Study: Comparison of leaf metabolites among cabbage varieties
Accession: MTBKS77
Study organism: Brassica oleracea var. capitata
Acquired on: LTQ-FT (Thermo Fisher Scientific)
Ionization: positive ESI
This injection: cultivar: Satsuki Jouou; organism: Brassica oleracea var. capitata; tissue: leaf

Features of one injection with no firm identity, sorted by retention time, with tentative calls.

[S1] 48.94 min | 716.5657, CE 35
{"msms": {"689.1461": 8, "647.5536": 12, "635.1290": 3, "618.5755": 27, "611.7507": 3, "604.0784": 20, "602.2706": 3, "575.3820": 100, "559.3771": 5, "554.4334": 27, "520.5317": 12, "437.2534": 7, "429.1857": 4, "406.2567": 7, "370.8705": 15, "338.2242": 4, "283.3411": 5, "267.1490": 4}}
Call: Best ion formula, uncertain: C40H78NO9+. A better scan would help confirm this. Some main peaks are unassigned, so the spectrum may be mixed.

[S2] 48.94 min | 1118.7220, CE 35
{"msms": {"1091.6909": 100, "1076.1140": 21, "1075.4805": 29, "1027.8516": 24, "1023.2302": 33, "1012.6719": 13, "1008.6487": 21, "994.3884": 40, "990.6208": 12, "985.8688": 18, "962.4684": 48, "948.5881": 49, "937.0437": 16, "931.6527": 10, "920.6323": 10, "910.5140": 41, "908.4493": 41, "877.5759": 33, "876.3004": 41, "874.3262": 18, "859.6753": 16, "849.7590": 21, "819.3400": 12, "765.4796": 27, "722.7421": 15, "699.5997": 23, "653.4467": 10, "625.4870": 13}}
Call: [M+NH4]+ of C60H92N8O11; a weak lead is Aureobasidin A, CCC(C)C1NC(=O)C2CCCN2C(=O)C(Cc2ccccc2)N(C)C(=O)C(Cc2ccccc2)NC(=O)C(C(C)C)N(C)C(=O)C(C(C)CC)OC(=O)C(C(C)(C)O)N(C)C(=O)C(CC(C)C)NC(=O)C(C(C)C)N(C)C1=O or something close to it. This ion alone may not settle the call.

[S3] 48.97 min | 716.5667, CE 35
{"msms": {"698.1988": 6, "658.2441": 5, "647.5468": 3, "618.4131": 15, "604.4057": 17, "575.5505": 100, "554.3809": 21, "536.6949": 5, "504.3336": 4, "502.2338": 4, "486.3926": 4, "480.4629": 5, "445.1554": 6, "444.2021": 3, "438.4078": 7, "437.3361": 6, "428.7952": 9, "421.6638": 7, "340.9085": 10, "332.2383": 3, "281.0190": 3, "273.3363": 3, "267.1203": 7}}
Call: Best ion formula, uncertain: C40H78NO9+. A better scan would help confirm this.

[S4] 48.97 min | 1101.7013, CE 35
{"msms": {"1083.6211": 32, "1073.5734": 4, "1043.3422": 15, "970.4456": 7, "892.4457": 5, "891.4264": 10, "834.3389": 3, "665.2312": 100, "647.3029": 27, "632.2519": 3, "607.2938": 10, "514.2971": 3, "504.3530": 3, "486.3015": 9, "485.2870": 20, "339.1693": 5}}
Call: [M+H]+ of C60H92N8O11; a weak lead is Aureobasidin A, CCC(C)C1NC(=O)C2CCCN2C(=O)C(Cc2ccccc2)N(C)C(=O)C(Cc2ccccc2)NC(=O)C(C(C)C)N(C)C(=O)C(C(C)CC)OC(=O)C(C(C)(C)O)N(C)C(=O)C(CC(C)C)NC(=O)C(C(C)C)N(C)C1=O or something close to it. A better scan would help confirm this.
Peak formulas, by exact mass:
665.2312 = C30H33N8O10+
Structure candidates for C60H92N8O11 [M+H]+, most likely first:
Aureobasidin A, CCC(C)C1NC(=O)C2CCCN2C(=O)C(Cc2ccccc2)N(C)C(=O)C(Cc2ccccc2)NC(=O)C(C(C)C)N(C)C(=O)C(C(C)CC)OC(=O)C(C(C)(C)O)N(C)C(=O)C(CC(C)C)NC(=O)C(C(C)C)N(C)C1=O, p=0.58
CCC(C)C1OC(=O)C(C(C)(C)O)N(C)C(=O)C(CC(C)C)NC(=O)C(C(C)C)N(C)C(=O)C(CC(C)C)NC(=O)C2CCCN2C(=O)C(Cc2ccccc2)N(C)C(=O)C(Cc2ccccc2)NC(=O)C(C(C)C)N(C)C1=O, p=0.04
other, p=0.38

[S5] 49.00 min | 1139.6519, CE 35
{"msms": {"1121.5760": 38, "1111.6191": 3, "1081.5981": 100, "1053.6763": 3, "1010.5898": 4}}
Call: [M+K]+ of C60H92N8O11; a weak lead is Aureobasidin A, CCC(C)C1NC(=O)C2CCCN2C(=O)C(Cc2ccccc2)N(C)C(=O)C(Cc2ccccc2)NC(=O)C(C(C)C)N(C)C(=O)C(C(C)CC)OC(=O)C(C(C)(C)O)N(C)C(=O)C(CC(C)C)NC(=O)C(C(C)C)N(C)C1=O or something close to it. This ion alone may not settle the call.
Peak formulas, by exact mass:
1081.5981 = C58H86KN6O11+ (C2H6N2 lost)

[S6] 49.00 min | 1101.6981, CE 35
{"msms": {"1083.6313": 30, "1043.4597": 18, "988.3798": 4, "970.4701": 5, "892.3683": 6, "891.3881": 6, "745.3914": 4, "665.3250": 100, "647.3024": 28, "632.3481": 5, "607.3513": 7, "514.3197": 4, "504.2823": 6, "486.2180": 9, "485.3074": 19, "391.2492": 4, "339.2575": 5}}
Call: [M+H]+ of C60H92N8O11; a weak lead is Aureobasidin A, CCC(C)C1NC(=O)C2CCCN2C(=O)C(Cc2ccccc2)N(C)C(=O)C(Cc2ccccc2)NC(=O)C(C(C)C)N(C)C(=O)C(C(C)CC)OC(=O)C(C(C)(C)O)N(C)C(=O)C(CC(C)C)NC(=O)C(C(C)C)N(C)C1=O or something close to it.
Structure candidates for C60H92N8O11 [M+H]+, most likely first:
Aureobasidin A, CCC(C)C1NC(=O)C2CCCN2C(=O)C(Cc2ccccc2)N(C)C(=O)C(Cc2ccccc2)NC(=O)C(C(C)C)N(C)C(=O)C(C(C)CC)OC(=O)C(C(C)(C)O)N(C)C(=O)C(CC(C)C)NC(=O)C(C(C)C)N(C)C1=O, p=0.56
other, p=0.44

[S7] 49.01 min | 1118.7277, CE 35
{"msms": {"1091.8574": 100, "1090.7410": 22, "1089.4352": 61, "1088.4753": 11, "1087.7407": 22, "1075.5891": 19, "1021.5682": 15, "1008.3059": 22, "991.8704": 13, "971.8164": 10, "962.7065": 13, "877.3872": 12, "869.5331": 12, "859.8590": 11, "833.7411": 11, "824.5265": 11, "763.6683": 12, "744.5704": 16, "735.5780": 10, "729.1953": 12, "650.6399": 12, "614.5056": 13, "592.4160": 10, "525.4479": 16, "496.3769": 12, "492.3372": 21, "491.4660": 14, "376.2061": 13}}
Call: Best ion formula, uncertain: C60H96N9O11+. This ion alone may not settle the call. Some main peaks are unassigned, so the spectrum may be mixed.

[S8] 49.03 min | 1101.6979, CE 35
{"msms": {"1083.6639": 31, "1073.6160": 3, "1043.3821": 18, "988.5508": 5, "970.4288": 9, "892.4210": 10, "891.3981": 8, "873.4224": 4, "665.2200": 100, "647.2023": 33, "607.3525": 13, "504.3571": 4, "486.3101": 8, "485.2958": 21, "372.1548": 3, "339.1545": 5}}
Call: [M+H]+ of C60H92N8O11; a weak lead is Aureobasidin A, CCC(C)C1NC(=O)C2CCCN2C(=O)C(Cc2ccccc2)N(C)C(=O)C(Cc2ccccc2)NC(=O)C(C(C)C)N(C)C(=O)C(C(C)CC)OC(=O)C(C(C)(C)O)N(C)C(=O)C(CC(C)C)NC(=O)C(C(C)C)N(C)C1=O or something close to it. A better scan would help confirm this.
Peak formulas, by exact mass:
647.2023 = C32H31N4O11+
665.2200 = C31H33N6O11+
Structure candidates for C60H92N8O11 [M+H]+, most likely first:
Aureobasidin A, CCC(C)C1NC(=O)C2CCCN2C(=O)C(Cc2ccccc2)N(C)C(=O)C(Cc2ccccc2)NC(=O)C(C(C)C)N(C)C(=O)C(C(C)CC)OC(=O)C(C(C)(C)O)N(C)C(=O)C(CC(C)C)NC(=O)C(C(C)C)N(C)C1=O, p=0.58
CCC(C)C1OC(=O)C(C(C)(C)O)N(C)C(=O)C(CC(C)C)NC(=O)C(C(C)C)N(C)C(=O)C(CC(C)C)NC(=O)C2CCCN2C(=O)C(Cc2ccccc2)N(C)C(=O)C(Cc2ccccc2)NC(=O)C(C(C)C)N(C)C1=O, p=0.04
other, p=0.38

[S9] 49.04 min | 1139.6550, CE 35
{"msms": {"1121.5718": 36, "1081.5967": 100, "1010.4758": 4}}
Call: [M+K]+ of C60H92N8O11; a weak lead is Aureobasidin A, CCC(C)C1NC(=O)C2CCCN2C(=O)C(Cc2ccccc2)N(C)C(=O)C(Cc2ccccc2)NC(=O)C(C(C)C)N(C)C(=O)C(C(C)CC)OC(=O)C(C(C)(C)O)N(C)C(=O)C(CC(C)C)NC(=O)C(C(C)C)N(C)C1=O or something close to it. This ion alone may not settle the call.
Peak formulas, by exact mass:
1081.5967 = C58H86KN6O11+ (C2H6N2 lost)

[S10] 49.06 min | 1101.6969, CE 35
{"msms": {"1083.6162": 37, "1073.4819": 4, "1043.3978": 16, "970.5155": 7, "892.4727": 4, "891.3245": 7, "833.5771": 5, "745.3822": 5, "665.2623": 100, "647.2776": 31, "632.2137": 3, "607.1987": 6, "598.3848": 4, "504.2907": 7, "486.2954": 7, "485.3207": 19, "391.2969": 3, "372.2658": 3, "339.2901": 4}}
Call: [M+H]+ of C60H92N8O11; a weak lead is Aureobasidin A, CCC(C)C1NC(=O)C2CCCN2C(=O)C(Cc2ccccc2)N(C)C(=O)C(Cc2ccccc2)NC(=O)C(C(C)C)N(C)C(=O)C(C(C)CC)OC(=O)C(C(C)(C)O)N(C)C(=O)C(CC(C)C)NC(=O)C(C(C)C)N(C)C1=O or something close to it. A better scan would help confirm this.
Peak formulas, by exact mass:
607.1987 = C30H31N4O10+
Structure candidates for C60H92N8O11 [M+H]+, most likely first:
Aureobasidin A, CCC(C)C1NC(=O)C2CCCN2C(=O)C(Cc2ccccc2)N(C)C(=O)C(Cc2ccccc2)NC(=O)C(C(C)C)N(C)C(=O)C(C(C)CC)OC(=O)C(C(C)(C)O)N(C)C(=O)C(CC(C)C)NC(=O)C(C(C)C)N(C)C1=O, p=0.58
CCC(C)C1OC(=O)C(C(C)(C)O)N(C)C(=O)C(CC(C)C)NC(=O)C(C(C)C)N(C)C(=O)C(CC(C)C)NC(=O)C2CCCN2C(=O)C(Cc2ccccc2)N(C)C(=O)C(Cc2ccccc2)NC(=O)C(C(C)C)N(C)C1=O, p=0.04
other, p=0.38

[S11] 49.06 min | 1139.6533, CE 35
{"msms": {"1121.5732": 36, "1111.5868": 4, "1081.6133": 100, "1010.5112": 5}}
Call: [M+K]+ of C60H92N8O11; a weak lead is Aureobasidin A, CCC(C)C1NC(=O)C2CCCN2C(=O)C(Cc2ccccc2)N(C)C(=O)C(Cc2ccccc2)NC(=O)C(C(C)C)N(C)C(=O)C(C(C)CC)OC(=O)C(C(C)(C)O)N(C)C(=O)C(CC(C)C)NC(=O)C(C(C)C)N(C)C1=O or something close to it. This ion alone may not settle the call.

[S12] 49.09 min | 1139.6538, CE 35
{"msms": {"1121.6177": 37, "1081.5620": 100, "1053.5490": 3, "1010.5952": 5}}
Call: Best ion formula, uncertain: C60H92KN8O11+. This ion alone may not settle the call. Some main peaks are unassigned, so the spectrum may be mixed.

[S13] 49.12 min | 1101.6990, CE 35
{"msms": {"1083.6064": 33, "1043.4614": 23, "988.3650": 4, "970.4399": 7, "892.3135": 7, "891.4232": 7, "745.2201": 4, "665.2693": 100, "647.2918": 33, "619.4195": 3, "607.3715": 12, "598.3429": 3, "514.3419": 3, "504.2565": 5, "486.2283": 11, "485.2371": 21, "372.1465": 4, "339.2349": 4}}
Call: [M+H]+ of C60H92N8O11; a weak lead is Aureobasidin A, CCC(C)C1NC(=O)C2CCCN2C(=O)C(Cc2ccccc2)N(C)C(=O)C(Cc2ccccc2)NC(=O)C(C(C)C)N(C)C(=O)C(C(C)CC)OC(=O)C(C(C)(C)O)N(C)C(=O)C(CC(C)C)NC(=O)C(C(C)C)N(C)C1=O or something close to it.
Structure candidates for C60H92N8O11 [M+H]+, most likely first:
Aureobasidin A, CCC(C)C1NC(=O)C2CCCN2C(=O)C(Cc2ccccc2)N(C)C(=O)C(Cc2ccccc2)NC(=O)C(C(C)C)N(C)C(=O)C(C(C)CC)OC(=O)C(C(C)(C)O)N(C)C(=O)C(CC(C)C)NC(=O)C(C(C)C)N(C)C1=O, p=0.56
other, p=0.44

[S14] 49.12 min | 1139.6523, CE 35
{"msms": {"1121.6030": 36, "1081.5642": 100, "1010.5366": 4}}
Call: [M+K]+ of C60H92N8O11; a weak lead is Aureobasidin A, CCC(C)C1NC(=O)C2CCCN2C(=O)C(Cc2ccccc2)N(C)C(=O)C(Cc2ccccc2)NC(=O)C(C(C)C)N(C)C(=O)C(C(C)CC)OC(=O)C(C(C)(C)O)N(C)C(=O)C(CC(C)C)NC(=O)C(C(C)C)N(C)C1=O or something close to it. This ion alone may not settle the call.
Peak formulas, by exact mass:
1081.5642 = C56H82KN8O11+ (C4H10 lost)

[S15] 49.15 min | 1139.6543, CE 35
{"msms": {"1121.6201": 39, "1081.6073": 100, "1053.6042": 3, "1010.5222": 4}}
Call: [M+K]+ of C60H92N8O11; probably Aureobasidin A, CCC(C)C1NC(=O)C2CCCN2C(=O)C(Cc2ccccc2)N(C)C(=O)C(Cc2ccccc2)NC(=O)C(C(C)C)N(C)C(=O)C(C(C)CC)OC(=O)C(C(C)(C)O)N(C)C(=O)C(CC(C)C)NC(=O)C(C(C)C)N(C)C1=O or a near isomer. This ion alone may not settle the call.
Peak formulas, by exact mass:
1010.5222 = C54H77KN5O11+

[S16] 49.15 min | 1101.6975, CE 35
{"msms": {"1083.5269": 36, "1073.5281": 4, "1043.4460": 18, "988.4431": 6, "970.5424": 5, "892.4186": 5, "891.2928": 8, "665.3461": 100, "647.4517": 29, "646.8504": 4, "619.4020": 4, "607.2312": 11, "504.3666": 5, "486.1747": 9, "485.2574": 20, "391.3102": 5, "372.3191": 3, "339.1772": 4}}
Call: [M+H]+ of C60H92N8O11; a weak lead is Aureobasidin A, CCC(C)C1NC(=O)C2CCCN2C(=O)C(Cc2ccccc2)N(C)C(=O)C(Cc2ccccc2)NC(=O)C(C(C)C)N(C)C(=O)C(C(C)CC)OC(=O)C(C(C)(C)O)N(C)C(=O)C(CC(C)C)NC(=O)C(C(C)C)N(C)C1=O or something close to it. Class: Peptidomimetics. A better scan would help confirm this.
Structure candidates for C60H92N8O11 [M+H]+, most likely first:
Aureobasidin A, CCC(C)C1NC(=O)C2CCCN2C(=O)C(Cc2ccccc2)N(C)C(=O)C(Cc2ccccc2)NC(=O)C(C(C)C)N(C)C(=O)C(C(C)CC)OC(=O)C(C(C)(C)O)N(C)C(=O)C(CC(C)C)NC(=O)C(C(C)C)N(C)C1=O, p=0.52
CCC(C)C1OC(=O)C(C(C)(C)O)N(C)C(=O)C(CC(C)C)NC(=O)C(C(C)C)N(C)C(=O)C(CC(C)C)NC(=O)C2CCCN2C(=O)C(Cc2ccccc2)N(C)C(=O)C(Cc2ccccc2)NC(=O)C(C(C)C)N(C)C1=O, p=0.09
CCC(C)C1NC(=O)C2CCCN2C(=O)C(Cc2ccccc2)N(C)C(=O)C(Cc2ccccc2)NC(=O)C(C(C)C)N(C)C(=O)C(C(C)CC)OC(=O)C(C(O)CC)N(C)C(=O)C(CC(C)C)NC(=O)C(C(C)C)N(C)C1=O, p=0.04
CCC(C)C1N=C(O)C2CCCN2C(=O)C(C(O)c2ccccc2)N(C)C(=O)C(Cc2ccccc2)N=C(O)C(C(C)C)N(C)C(=O)C(C(C)CC)OC(=O)C(C(C)C)N(C)C(=O)C(CC(C)C)N=C(O)C(C(C)C)N(C)C1=O, p=0.04
other, p=0.31

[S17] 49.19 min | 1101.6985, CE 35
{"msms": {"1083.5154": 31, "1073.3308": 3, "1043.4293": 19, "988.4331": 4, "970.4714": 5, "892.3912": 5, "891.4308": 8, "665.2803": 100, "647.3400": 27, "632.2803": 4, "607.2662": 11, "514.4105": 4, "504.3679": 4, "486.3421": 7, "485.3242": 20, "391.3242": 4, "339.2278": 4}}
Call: [M+H]+ of C60H92N8O11; a weak lead is Aureobasidin A, CCC(C)C1NC(=O)C2CCCN2C(=O)C(Cc2ccccc2)N(C)C(=O)C(Cc2ccccc2)NC(=O)C(C(C)C)N(C)C(=O)C(C(C)CC)OC(=O)C(C(C)(C)O)N(C)C(=O)C(CC(C)C)NC(=O)C(C(C)C)N(C)C1=O or something close to it. Class: Peptidomimetics. A better scan would help confirm this.
Peak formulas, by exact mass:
665.2803 = C34H41N4O10+
Structure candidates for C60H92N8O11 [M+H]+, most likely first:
Aureobasidin A, CCC(C)C1NC(=O)C2CCCN2C(=O)C(Cc2ccccc2)N(C)C(=O)C(Cc2ccccc2)NC(=O)C(C(C)C)N(C)C(=O)C(C(C)CC)OC(=O)C(C(C)(C)O)N(C)C(=O)C(CC(C)C)NC(=O)C(C(C)C)N(C)C1=O, p=0.52
CCC(C)C1OC(=O)C(C(C)(C)O)N(C)C(=O)C(CC(C)C)NC(=O)C(C(C)C)N(C)C(=O)C(CC(C)C)NC(=O)C2CCCN2C(=O)C(Cc2ccccc2)N(C)C(=O)C(Cc2ccccc2)NC(=O)C(C(C)C)N(C)C1=O, p=0.09
CCC(C)C1NC(=O)C2CCCN2C(=O)C(Cc2ccccc2)N(C)C(=O)C(Cc2ccccc2)NC(=O)C(C(C)C)N(C)C(=O)C(C(C)CC)OC(=O)C(C(O)CC)N(C)C(=O)C(CC(C)C)NC(=O)C(C(C)C)N(C)C1=O, p=0.04
CCC(C)C1N=C(O)C2CCCN2C(=O)C(C(O)c2ccccc2)N(C)C(=O)C(Cc2ccccc2)N=C(O)C(C(C)C)N(C)C(=O)C(C(C)CC)OC(=O)C(C(C)C)N(C)C(=O)C(CC(C)C)N=C(O)C(C(C)C)N(C)C1=O, p=0.04
other, p=0.31

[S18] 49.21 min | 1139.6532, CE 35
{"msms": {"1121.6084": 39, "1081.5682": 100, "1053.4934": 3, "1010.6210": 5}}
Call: [M+K]+ of C60H92N8O11; probably Aureobasidin A, CCC(C)C1NC(=O)C2CCCN2C(=O)C(Cc2ccccc2)N(C)C(=O)C(Cc2ccccc2)NC(=O)C(C(C)C)N(C)C(=O)C(C(C)CC)OC(=O)C(C(C)(C)O)N(C)C(=O)C(CC(C)C)NC(=O)C(C(C)C)N(C)C1=O or a near isomer. This ion alone may not settle the call.
Peak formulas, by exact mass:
1081.5682 = C56H82KN8O11+ (C4H10 lost)

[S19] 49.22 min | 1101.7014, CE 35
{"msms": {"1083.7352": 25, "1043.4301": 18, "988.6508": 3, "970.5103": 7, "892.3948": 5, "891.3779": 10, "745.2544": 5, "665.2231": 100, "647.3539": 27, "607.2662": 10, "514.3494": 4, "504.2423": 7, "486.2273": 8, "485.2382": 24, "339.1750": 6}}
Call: [M+H]+ of C60H92N8O11; a weak lead is Aureobasidin A, CCC(C)C1NC(=O)C2CCCN2C(=O)C(Cc2ccccc2)N(C)C(=O)C(Cc2ccccc2)NC(=O)C(C(C)C)N(C)C(=O)C(C(C)CC)OC(=O)C(C(C)(C)O)N(C)C(=O)C(CC(C)C)NC(=O)C(C(C)C)N(C)C1=O or something close to it. Class: Peptidomimetics. A better scan would help confirm this.
Peak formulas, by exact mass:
665.2231 = C31H33N6O11+
Structure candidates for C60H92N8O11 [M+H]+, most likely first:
Aureobasidin A, CCC(C)C1NC(=O)C2CCCN2C(=O)C(Cc2ccccc2)N(C)C(=O)C(Cc2ccccc2)NC(=O)C(C(C)C)N(C)C(=O)C(C(C)CC)OC(=O)C(C(C)(C)O)N(C)C(=O)C(CC(C)C)NC(=O)C(C(C)C)N(C)C1=O, p=0.52
CCC(C)C1OC(=O)C(C(C)(C)O)N(C)C(=O)C(CC(C)C)NC(=O)C(C(C)C)N(C)C(=O)C(CC(C)C)NC(=O)C2CCCN2C(=O)C(Cc2ccccc2)N(C)C(=O)C(Cc2ccccc2)NC(=O)C(C(C)C)N(C)C1=O, p=0.09
CCC(C)C1NC(=O)C2CCCN2C(=O)C(Cc2ccccc2)N(C)C(=O)C(Cc2ccccc2)NC(=O)C(C(C)C)N(C)C(=O)C(C(C)CC)OC(=O)C(C(O)CC)N(C)C(=O)C(CC(C)C)NC(=O)C(C(C)C)N(C)C1=O, p=0.04
CCC(C)C1N=C(O)C2CCCN2C(=O)C(C(O)c2ccccc2)N(C)C(=O)C(Cc2ccccc2)N=C(O)C(C(C)C)N(C)C(=O)C(C(C)CC)OC(=O)C(C(C)C)N(C)C(=O)C(CC(C)C)N=C(O)C(C(C)C)N(C)C1=O, p=0.04
other, p=0.31
